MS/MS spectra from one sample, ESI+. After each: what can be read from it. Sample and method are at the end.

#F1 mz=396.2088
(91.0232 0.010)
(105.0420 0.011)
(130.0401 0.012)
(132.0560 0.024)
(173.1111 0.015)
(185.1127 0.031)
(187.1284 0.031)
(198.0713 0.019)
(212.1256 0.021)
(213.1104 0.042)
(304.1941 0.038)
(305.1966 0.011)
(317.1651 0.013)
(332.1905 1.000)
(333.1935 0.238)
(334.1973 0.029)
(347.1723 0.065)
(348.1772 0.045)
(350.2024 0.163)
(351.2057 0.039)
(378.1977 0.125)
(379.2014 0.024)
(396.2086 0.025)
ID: Losses from the precursor: H2O to 378.1977, CH2O2 to 350.2024, CH2O2 + H2O to 332.1905. Eluted at 4.4 min.

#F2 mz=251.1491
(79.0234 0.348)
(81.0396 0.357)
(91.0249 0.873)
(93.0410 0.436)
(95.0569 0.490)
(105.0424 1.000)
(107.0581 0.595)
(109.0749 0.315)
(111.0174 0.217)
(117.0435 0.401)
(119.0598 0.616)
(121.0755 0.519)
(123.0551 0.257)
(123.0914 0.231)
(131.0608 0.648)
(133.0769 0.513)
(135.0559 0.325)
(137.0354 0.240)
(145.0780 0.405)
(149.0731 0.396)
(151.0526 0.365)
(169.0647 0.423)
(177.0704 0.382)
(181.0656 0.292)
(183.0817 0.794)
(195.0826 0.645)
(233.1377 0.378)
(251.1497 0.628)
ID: Losses from the precursor: H2O to 233.1377. By mass alone: 131.0608 C8H7N2+, 123.0914 C7H11N2+, 121.0755 C7H9N2+, 119.0598 C7H7N2+. Eluted at 4.4 min.

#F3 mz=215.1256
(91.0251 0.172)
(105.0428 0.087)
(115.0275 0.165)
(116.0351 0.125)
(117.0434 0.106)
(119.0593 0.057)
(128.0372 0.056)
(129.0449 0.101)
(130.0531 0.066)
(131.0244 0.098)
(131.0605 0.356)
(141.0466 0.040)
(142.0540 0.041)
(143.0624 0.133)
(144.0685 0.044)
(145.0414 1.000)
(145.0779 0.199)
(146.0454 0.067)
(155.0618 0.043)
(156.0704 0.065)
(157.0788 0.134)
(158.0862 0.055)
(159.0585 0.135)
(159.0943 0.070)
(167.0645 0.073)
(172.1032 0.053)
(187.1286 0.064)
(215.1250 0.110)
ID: No confident match or formula. Eluted at 4.5 min.

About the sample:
Organism or sample type: Lactarius scrobiculatus
MS platform: impact HD
Extract: methanol
Setting: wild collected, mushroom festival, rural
Material: mushroom fruiting body tissue
Data set: Mount Pisgah Mushrooms 2019 Samples
MassIVE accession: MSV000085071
